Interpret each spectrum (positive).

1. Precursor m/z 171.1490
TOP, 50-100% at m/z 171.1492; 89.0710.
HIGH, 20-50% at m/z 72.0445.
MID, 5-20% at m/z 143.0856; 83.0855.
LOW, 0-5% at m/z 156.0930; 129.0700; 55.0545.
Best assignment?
Ion C9H19N2O+, likely [M+H]+ of C9H18N2O; structure open. Confidence 0.90. Retention 9.7 min.
Peaks: 171.1492 precursor | 89.0710 C3H9N2O+ loss of C6H10 | 83.0855 C6H11+ loss of C3H8N2O | 72.0445 C3H6NO+ loss of C6H13N | 55.0545 C4H7+
Ranked candidates for C9H18N2O [M+H]+: 3-Cyclohexyl-1,1-dimethylurea, CN(C)C(=O)NC1CCCCC1, p=36% | not listed, p=64%

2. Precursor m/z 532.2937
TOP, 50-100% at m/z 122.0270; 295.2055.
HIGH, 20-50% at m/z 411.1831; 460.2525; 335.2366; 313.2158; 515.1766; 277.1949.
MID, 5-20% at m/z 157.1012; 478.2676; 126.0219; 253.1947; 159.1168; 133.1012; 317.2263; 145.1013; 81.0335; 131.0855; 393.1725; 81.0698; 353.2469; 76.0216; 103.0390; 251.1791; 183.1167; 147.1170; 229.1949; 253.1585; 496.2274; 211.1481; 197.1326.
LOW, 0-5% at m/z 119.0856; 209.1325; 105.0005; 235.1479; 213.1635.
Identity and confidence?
Best ion formula, uncertain: C22H46NO13+. This scan alone may not settle the call. Retention 9.7 min.

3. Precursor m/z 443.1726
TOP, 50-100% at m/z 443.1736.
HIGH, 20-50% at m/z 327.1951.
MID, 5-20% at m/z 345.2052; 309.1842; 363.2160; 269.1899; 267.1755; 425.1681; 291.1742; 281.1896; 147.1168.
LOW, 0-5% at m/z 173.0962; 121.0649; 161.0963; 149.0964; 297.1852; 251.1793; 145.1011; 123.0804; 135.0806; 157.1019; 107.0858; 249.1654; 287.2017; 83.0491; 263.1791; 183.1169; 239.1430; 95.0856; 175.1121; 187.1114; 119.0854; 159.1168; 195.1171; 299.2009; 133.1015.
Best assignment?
Composition C21H31O8S+; not identified further. Likely class: Steroids and steroid derivatives. Confidence 0.98. Retention 9.7 min.
Peaks: 443.1736 precursor | 363.2160 C21H31O5+ loss of SO3 | 345.2052 C21H29O4+ loss of H2O4S | 299.2009 C20H27O2+ | 297.1852 C20H25O2+ | 287.2017 C19H27O2+ | 281.1896 C20H25O+ | 269.1899 C19H25O+ | 263.1791 C20H23+ | 251.1793 C19H23+ | 239.1430 C17H19O+ | 195.1171 C15H15+ | 187.1114 C13H15O+ | 183.1169 C14H15+ | 175.1121 C12H15O+ | 173.0962 C12H13O+ | 161.0963 C11H13O+ | 159.1168 C12H15+ | 157.1019 C12H13+ | 149.0964 C10H13O+ | 147.1168 C11H15+ | 145.1011 C11H13+ | 135.0806 C9H11O+ | 133.1015 C10H13+ | 123.0804 C8H11O+ | 121.0649 C8H9O+ | 119.0854 C9H11+ | 107.0858 C8H11+ | 95.0856 C7H11+ | 83.0491 C5H7O+

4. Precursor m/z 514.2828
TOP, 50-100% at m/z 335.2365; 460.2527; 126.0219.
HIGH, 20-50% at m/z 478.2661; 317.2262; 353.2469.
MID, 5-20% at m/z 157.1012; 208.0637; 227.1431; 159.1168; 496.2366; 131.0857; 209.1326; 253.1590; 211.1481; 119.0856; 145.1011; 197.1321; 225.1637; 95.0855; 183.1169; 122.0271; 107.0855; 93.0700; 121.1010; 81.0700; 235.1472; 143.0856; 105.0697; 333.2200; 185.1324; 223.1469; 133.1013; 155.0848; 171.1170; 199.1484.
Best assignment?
[M+H]+ of C26H43NO7S; a weak lead is 7-oxo-taurodeoxycholate, CC(CCC(=O)NCCS(=O)(=O)O)C1CCC2C3C(=O)CC4CC(O)CCC4(C)C3CC(O)C12C or something close to it. Likely class: Steroids and steroid derivatives. Confidence 0.52. Retention 9.7 min.
Peaks: 460.2527 C26H38NO4S+ loss of 3 H2O | 353.2469 C24H33O2+ | 335.2365 C24H31O+ | 333.2200 C24H29O+ | 317.2262 C24H29+ | 253.1590 C18H21O+ | 235.1472 C18H19+ | 227.1431 C16H19O+ | 225.1637 C17H21+ | 211.1481 C16H19+ | 209.1326 C16H17+ | 208.0637 C7H14NO4S+ | 199.1484 C15H19+ | 197.1321 C15H17+ | 185.1324 C14H17+ | 183.1169 C14H15+ | 171.1170 C13H15+ | 159.1168 C12H15+ | 157.1012 C12H13+ | 155.0848 C12H11+ | 145.1011 C11H13+ | 143.0856 C11H11+ | 133.1013 C10H13+ | 131.0857 C10H11+ | 126.0219 C2H8NO3S+ | 122.0271 C3H8NO2S+ | 121.1010 C9H13+ | 119.0856 C9H11+ | 107.0855 C8H11+ | 105.0697 C8H9+ | 95.0855 C7H11+ | 93.0700 C7H9+ | 81.0700 C6H9+
Ranked candidates for C26H43NO7S [M+H]+: 7-oxo-taurodeoxycholate, CC(CCC(=O)NCCS(=O)(=O)O)C1CCC2C3C(=O)CC4CC(O)CCC4(C)C3CC(O)C12C, p=32% | not listed, p=68%

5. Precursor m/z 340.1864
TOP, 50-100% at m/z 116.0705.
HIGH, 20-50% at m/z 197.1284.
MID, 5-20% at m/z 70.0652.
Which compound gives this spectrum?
[M+H]+ of C16H25N3O5; a weak lead is CCC(C)C(NC(=O)C1CCC(=O)N1)C(=O)N1CCCC1C(=O)O or something close to it. Confidence 0.60. Retention 9.7 min.
Peaks: 197.1284 C10H17N2O2+ | 116.0705 C5H10NO2+ | 70.0652 C4H8N+
Ranked candidates for C16H25N3O5 [M+H]+: CCC(C)C(NC(=O)C1CCC(=O)N1)C(=O)N1CCCC1C(=O)O, p=60% | CC(C)CC(NC(=O)C1CCC(=O)N1)C(=O)N1CCCC1C(=O)O, p=11% | not listed, p=29%

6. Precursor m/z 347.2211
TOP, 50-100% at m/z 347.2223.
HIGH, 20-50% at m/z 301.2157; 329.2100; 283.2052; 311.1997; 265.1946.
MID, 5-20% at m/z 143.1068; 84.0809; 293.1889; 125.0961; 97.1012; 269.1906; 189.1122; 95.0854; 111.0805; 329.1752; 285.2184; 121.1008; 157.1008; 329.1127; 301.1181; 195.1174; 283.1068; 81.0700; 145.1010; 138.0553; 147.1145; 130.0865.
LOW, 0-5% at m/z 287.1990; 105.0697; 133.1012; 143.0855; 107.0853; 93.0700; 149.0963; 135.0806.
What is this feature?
Neutral losses: H2O to 329.2100, 2 H2O to 311.1997, CH2O2 to 301.2157, CH2O2 + H2O to 283.2052. By mass alone: 157.1008 C12H13+, 149.0963 C10H13O+, 145.1010 C11H13+, 143.1068 C8H15O2+, 143.0855 C11H11+, 138.0553 C7H8NO2+, 135.0806 C9H11O+, 133.1012 C10H13+, 130.0865 C6H12NO2+, 125.0961 C8H13O+, 121.1008 C9H13+, 111.0805 C7H11O+, 107.0853 C8H11+, 105.0697 C8H9+, 97.1012 C7H13+, 95.0854 C7H11+, 93.0700 C7H9+, 84.0809 C5H10N+, 81.0700 C6H9+. Often a marker: 84.0809 (lysine or pipecolate immonium); isomers are possible. Retention 9.7 min.

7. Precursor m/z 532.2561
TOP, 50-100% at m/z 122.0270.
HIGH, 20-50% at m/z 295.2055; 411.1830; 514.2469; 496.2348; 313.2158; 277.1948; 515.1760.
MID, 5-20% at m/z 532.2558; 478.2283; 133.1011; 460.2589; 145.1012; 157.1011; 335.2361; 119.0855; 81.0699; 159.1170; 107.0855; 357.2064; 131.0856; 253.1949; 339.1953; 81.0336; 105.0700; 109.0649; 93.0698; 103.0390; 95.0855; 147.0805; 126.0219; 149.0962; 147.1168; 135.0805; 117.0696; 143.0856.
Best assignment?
Best ion formula, uncertain: C25H42NO9S+. Confidence 0.70. Retention 9.8 min.
Peaks: 532.2558 precursor | 514.2469 C25H40NO8S+ loss of H2O | 496.2348 C25H38NO7S+ loss of 2 H2O | 411.1830 C21H31O6S+ | 357.2064 C22H29O4+ | 339.1953 C22H27O3+ | 335.2361 C24H31O+ | 313.2158 C21H29O2+ | 277.1948 C21H25+ | 253.1949 C19H25+ | 159.1170 C12H15+ | 157.1011 C12H13+ | 149.0962 C10H13O+ | 147.1168 C11H15+ | 147.0805 C10H11O+ | 145.1012 C11H13+ | 143.0856 C11H11+ | 135.0805 C9H11O+ | 133.1011 C10H13+ | 131.0856 C10H11+ | 126.0219 C2H8NO3S+ | 122.0270 C3H8NO2S+ | 119.0855 C9H11+ | 117.0696 C9H9+ | 109.0649 C7H9O+ | 107.0855 C8H11+ | 105.0700 C8H9+ | 103.0390 C4H7O3+ | 95.0855 C7H11+ | 93.0698 C7H9+ | 81.0699 C6H9+ | 81.0336 C5H5O+

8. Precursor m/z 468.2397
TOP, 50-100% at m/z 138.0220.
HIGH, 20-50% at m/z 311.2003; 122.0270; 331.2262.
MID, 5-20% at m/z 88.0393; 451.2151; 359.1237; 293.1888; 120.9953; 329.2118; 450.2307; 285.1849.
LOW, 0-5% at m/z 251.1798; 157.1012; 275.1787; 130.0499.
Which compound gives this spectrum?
Candidate ion formulas, none certain: C24H38NO6S+, score 0.68. Under C24H38NO6S+: assigned ions: 451.2151 C24H35O6S+, 450.2307 C24H36NO5S+, 331.2262 C21H31O3+, 329.2118 C21H29O3+, 311.2003 C21H27O2+, 293.1888 C21H25O+, 285.1849 C19H25O2+, 275.1787 C21H23+, 251.1798 C19H23+, 157.1012 C12H13+, 120.9953 C3H5O3S+. Retention 9.8 min.

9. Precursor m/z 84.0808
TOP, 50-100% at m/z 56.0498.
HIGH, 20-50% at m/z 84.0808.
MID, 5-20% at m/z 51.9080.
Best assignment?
Composition C5H10N+; not identified further. This scan alone may not settle the call. Confidence 0.98. Retention 9.8 min.
Peaks: 84.0808 precursor | 56.0498 C3H6N+ loss of C2H4
Ranked candidates for C5H9N [M+H]+: Pentanenitrile, CCCCC#N, p=13% | 2-Methylbutyronitrile, CCC(C)C#N, p=4% | not listed, p=83%

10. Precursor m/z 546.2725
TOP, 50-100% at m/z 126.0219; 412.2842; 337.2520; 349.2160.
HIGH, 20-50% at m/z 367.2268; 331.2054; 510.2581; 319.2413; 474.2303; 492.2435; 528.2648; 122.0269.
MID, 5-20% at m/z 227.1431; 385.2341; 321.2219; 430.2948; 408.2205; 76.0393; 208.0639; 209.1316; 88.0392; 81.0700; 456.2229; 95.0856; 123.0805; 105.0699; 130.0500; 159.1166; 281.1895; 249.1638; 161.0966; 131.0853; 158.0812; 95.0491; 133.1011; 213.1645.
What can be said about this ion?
Best ion formula, uncertain: C26H44NO9S+. Likely class: Steroids and steroid derivatives. Confidence 0.87. Retention 9.8 min.
Peaks: 474.2303 C26H36NO5S+ loss of H8O4 | 456.2229 C22H34NO9+ loss of C4H10S | 408.2205 C22H34NO4S+ | 367.2268 C24H31O3+ | 349.2160 C24H29O2+ | 337.2520 C24H33O+ | 331.2054 C24H27O+ | 321.2219 C23H29O+ | 319.2413 C24H31+ | 281.1895 C20H25O+ | 249.1638 C19H21+ | 227.1431 C16H19O+ | 213.1645 C16H21+ | 209.1316 C16H17+ | 208.0639 C7H14NO4S+ | 161.0966 C11H13O+ | 159.1166 C12H15+ | 158.0812 C7H12NO3+ | 133.1011 C10H13+ | 131.0853 C10H11+ | 130.0500 C5H8NO3+ | 126.0219 C2H8NO3S+ | 123.0805 C8H11O+ | 122.0269 C3H8NO2S+ | 105.0699 C8H9+ | 95.0856 C7H11+ | 95.0491 C6H7O+ | 88.0392 C3H6NO2+ | 81.0700 C6H9+ | 76.0393 C2H6NO2+

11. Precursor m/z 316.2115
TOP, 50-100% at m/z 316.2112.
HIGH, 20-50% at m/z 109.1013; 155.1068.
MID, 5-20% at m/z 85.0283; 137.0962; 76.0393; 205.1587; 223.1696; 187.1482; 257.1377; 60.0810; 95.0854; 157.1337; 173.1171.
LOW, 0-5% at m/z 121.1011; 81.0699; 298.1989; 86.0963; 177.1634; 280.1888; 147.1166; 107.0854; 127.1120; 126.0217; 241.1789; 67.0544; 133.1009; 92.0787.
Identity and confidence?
Tentatively the lipid CAR 9:1;O (C16H29NO5, [M+H]+). Confidence 0.56. Retention 9.8 min.
Peaks: 316.2112 precursor | 257.1377 C13H21O5+ loss of C3H9N | 241.1789 C14H25O3+ loss of C2H5NO2 | 223.1696 C14H23O2+ loss of C2H7NO3 | 205.1587 C14H21O+ | 187.1482 C14H19+ | 177.1634 C13H21+ | 173.1171 C9H17O3+ | 155.1068 C9H15O2+ | 147.1166 C11H15+ | 137.0962 C9H13O+ | 133.1009 C10H13+ | 127.1120 C8H15O+ | 121.1011 C9H13+ | 109.1013 C8H13+ | 107.0854 C8H11+ | 95.0854 C7H11+ | 86.0963 C5H12N+ | 85.0283 C4H5O2+ | 81.0699 C6H9+ | 76.0393 C2H6NO2+ | 67.0544 C5H7+ | 60.0810 C3H10N+

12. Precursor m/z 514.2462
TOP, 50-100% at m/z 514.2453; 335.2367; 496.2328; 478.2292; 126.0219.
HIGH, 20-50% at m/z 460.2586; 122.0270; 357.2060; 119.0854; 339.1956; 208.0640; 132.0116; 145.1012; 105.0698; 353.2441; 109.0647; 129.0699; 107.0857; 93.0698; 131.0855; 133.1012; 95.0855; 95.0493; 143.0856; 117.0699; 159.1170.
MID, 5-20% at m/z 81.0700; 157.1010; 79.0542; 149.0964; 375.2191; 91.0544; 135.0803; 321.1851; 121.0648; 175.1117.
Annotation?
By mass alone: 159.1170 C12H15+, 157.1010 C12H13+, 149.0964 C10H13O+, 145.1012 C11H13+, 143.0856 C11H11+, 135.0803 C9H11O+, 133.1012 C10H13+, 131.0855 C10H11+, 129.0699 C10H9+, 121.0648 C8H9O+, 119.0854 C9H11+, 117.0699 C9H9+, 109.0647 C7H9O+, 107.0857 C8H11+, 105.0698 C8H9+, 95.0855 C7H11+, 95.0493 C6H7O+, 93.0698 C7H9+, 91.0544 C7H7+, 81.0700 C6H9+, 79.0542 C6H7+. Often a marker: 91.0544 (benzyl or tropylium); isomers are possible. Retention 9.8 min.

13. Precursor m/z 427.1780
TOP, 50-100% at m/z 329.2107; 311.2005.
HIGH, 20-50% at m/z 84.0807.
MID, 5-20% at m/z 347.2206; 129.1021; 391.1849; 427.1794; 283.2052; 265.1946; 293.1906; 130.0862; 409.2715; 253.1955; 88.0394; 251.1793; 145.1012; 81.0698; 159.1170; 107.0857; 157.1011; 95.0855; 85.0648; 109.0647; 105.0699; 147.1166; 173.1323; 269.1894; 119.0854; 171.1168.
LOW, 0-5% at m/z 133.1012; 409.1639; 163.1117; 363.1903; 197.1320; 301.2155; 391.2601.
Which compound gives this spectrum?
Neutral losses: SO3 to 347.2206. By mass alone: 173.1323 C13H17+, 171.1168 C13H15+, 159.1170 C12H15+, 157.1011 C12H13+, 147.1166 C11H15+, 145.1012 C11H13+, 130.0862 C6H12NO2+, 129.1021 C6H13N2O+, 119.0854 C9H11+, 109.0647 C7H9O+, 107.0857 C8H11+, 105.0699 C8H9+, 95.0855 C7H11+, 88.0394 C3H6NO2+, 85.0648 C5H9O+, 84.0807 C5H10N+, 81.0698 C6H9+. Often a marker: 84.0807 (lysine or pipecolate immonium); isomers are possible. Retention 9.9 min.

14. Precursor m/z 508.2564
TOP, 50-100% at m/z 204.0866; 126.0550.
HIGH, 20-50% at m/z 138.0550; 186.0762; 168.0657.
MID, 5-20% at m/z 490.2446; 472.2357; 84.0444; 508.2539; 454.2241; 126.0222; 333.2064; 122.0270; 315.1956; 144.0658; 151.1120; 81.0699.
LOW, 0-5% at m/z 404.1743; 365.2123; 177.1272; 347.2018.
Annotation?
Best ion formula, uncertain: C26H38NO9+. Confidence 0.59. Retention 9.9 min.
Peaks: 508.2539 precursor | 490.2446 C26H36NO8+ loss of H2O | 454.2241 C26H32NO6+ loss of 3 H2O | 365.2123 C24H29O3+ | 347.2018 C24H27O2+ | 333.2064 C20H29O4+ | 315.1956 C20H27O3+ | 204.0866 C8H14NO5+ | 186.0762 C8H12NO4+ | 177.1272 C12H17O+ | 168.0657 C8H10NO3+ | 151.1120 C10H15O+ | 144.0658 C6H10NO3+ | 138.0550 C7H8NO2+ | 126.0550 C6H8NO2+ | 84.0444 C4H6NO+ | 81.0699 C6H9+
Ranked candidates for C26H37NO9 [M+H]+: CC(=O)NC1C(OC2C(O)C(O)C3(C)CCC4c5ccc(O)cc5CCC4C23)OC(CO)C(O)C1O, p=20% | CC(=O)NC1C(OC2C(O)C(O)C3C4CCc5cc(O)ccc5C4CCC23C)OC(CO)C(O)C1O (in silico), p=4% | CC(=O)NC1C(OC2C(O)C3C4CCc5cc(O)ccc5C4CCC3(C)C2O)OC(CO)C(O)C1O (in silico), p=3% | not listed, p=73%

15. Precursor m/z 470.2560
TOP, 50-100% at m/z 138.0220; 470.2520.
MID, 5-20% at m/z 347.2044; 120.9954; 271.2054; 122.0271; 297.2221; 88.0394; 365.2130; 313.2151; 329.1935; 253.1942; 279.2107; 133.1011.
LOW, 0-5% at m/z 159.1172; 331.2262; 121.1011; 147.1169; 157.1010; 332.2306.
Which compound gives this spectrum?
Candidate ion formulas, none certain: C24H40NO6S+, score 0.68. Under C24H40NO6S+: peaks explained: 365.2130 C21H33O3S+, 347.2044 C21H31O2S+, 331.2262 C21H31O3+, 329.1935 C21H29OS+, 313.2151 C21H29O2+, 297.2221 C21H29O+, 279.2107 C21H27+, 271.2054 C19H27O+, 253.1942 C19H25+, 159.1172 C12H15+, 157.1010 C12H13+, 147.1169 C11H15+, 138.0220 C3H8NO3S+, 133.1011 C10H13+, 122.0271 C3H8NO2S+, 121.1011 C9H13+, 120.9954 C3H5O3S+, 88.0394 C3H6NO2+. Retention 9.9 min.

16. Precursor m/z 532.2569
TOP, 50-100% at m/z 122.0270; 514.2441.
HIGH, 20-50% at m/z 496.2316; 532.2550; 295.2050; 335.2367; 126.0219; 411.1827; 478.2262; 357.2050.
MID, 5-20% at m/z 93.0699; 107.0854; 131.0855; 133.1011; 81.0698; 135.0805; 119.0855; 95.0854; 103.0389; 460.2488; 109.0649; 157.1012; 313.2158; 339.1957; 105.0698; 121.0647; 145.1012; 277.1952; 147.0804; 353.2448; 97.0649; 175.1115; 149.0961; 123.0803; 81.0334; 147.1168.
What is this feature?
Best ion formula, uncertain: C25H42NO9S+. Confidence 0.70. Retention 9.9 min.
Peaks: 532.2550 precursor | 478.2262 C25H36NO6S+ loss of 3 H2O | 460.2488 C23H40O7S+• | 411.1827 C21H31O6S+ | 357.2050 C22H29O4+ | 339.1957 C22H27O3+ | 335.2367 C24H31O+ | 313.2158 C21H29O2+ | 277.1952 C21H25+ | 175.1115 C12H15O+ | 157.1012 C12H13+ | 149.0961 C10H13O+ | 147.1168 C11H15+ | 147.0804 C10H11O+ | 145.1012 C11H13+ | 135.0805 C9H11O+ | 133.1011 C10H13+ | 131.0855 C10H11+ | 126.0219 C2H8NO3S+ | 123.0803 C8H11O+ | 122.0270 C3H8NO2S+ | 121.0647 C8H9O+ | 119.0855 C9H11+ | 109.0649 C7H9O+ | 107.0854 C8H11+ | 105.0698 C8H9+ | 103.0389 C4H7O3+ | 97.0649 C6H9O+ | 95.0854 C7H11+ | 93.0699 C7H9+ | 81.0698 C6H9+ | 81.0334 C5H5O+

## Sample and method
Species: Homo sapiens
Material: meconium
Method: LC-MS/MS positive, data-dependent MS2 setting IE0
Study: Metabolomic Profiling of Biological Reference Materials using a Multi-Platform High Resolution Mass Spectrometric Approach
Keywords: Metabolomics, Biofluid
